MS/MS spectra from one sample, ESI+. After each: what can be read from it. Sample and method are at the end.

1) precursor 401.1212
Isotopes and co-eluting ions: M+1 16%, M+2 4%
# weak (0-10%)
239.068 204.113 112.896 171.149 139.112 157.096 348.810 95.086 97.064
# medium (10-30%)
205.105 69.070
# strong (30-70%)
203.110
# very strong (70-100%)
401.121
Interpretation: Tentative composition C19H22NaO8+. A better scan would help confirm this. Retention time: 252 s. Energy setting: 30.

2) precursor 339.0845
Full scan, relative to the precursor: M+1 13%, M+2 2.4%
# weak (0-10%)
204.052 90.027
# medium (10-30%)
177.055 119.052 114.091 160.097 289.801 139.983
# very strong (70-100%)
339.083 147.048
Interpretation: Composition C14H20KO7+; not identified further. Another ion of the same compound would help confirm this. Some main peaks are unassigned, so the spectrum may be mixed. Retention time: 253 s. Energy setting: 30.

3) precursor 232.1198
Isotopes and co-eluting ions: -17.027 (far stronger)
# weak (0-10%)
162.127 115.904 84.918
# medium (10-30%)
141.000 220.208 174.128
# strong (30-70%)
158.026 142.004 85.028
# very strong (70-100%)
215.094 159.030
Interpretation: Neutral losses: NH3 to 215.094. Low-mass fragments fit 174.128 C12H16N+, 85.028 C4H5O2+. No confident formula. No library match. Retention time: 254 s. Energy setting: 30.

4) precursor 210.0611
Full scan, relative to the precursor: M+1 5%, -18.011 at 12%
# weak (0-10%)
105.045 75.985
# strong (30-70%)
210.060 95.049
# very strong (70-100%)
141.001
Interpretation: Tentative composition C6H12NO7+. A better scan would help confirm this. Retention time: 255 s. Energy setting: 30.

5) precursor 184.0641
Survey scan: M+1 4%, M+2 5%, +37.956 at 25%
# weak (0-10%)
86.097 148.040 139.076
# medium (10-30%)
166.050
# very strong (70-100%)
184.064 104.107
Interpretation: Tentative composition C5H14NO4S+. Confidence 0.67. Retention time: 255 s. Energy setting: 30.
Assigned peaks: 184.064 precursor | 104.107 C5H14NO+ loss of SO3 | 86.097 C5H12N+ loss of H2O4S
Possible structures for C5H13NO4S [M+H]+ (probability): 0.27 choline sulfate, C[N+](C)(C)CCOS(=O)(=O)[O-] | 0.09 CCCNCCOS(=O)(=O)O (in silico) | 0.64 something else

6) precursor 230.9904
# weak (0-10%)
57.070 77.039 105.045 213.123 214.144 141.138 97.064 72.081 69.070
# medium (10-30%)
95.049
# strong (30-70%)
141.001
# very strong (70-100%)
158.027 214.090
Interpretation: No confident formula. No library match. The spectrum may be mixed. Retention time: 257 s. Energy setting: 30.

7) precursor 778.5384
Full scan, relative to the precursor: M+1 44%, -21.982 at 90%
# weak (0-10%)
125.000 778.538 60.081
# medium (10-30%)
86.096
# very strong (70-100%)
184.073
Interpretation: Tentative composition C42H78NNaO8P+. Another ion of the same compound would help confirm this. Confidence 0.77. Retention time: 259 s. Energy setting: 30.
Assigned peaks: 778.538 precursor | 86.096 C5H12N+

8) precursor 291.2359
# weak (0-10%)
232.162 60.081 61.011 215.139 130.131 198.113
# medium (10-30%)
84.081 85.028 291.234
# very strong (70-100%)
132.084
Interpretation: Low-mass fragments fit 85.028 C4H5O2+, 84.081 C5H10N+. No confident formula. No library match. The spectrum may be mixed. Retention time: 260 s. Energy setting: 30.

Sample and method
Source: Arabidopsis thaliana
Instrument: Thermo Q Exactive HF hybrid Orbitrap
Material: plant tissue
Method: HILIC amide, positive mode
Data set: Arabidopsis Nit1 knockout metabolomics
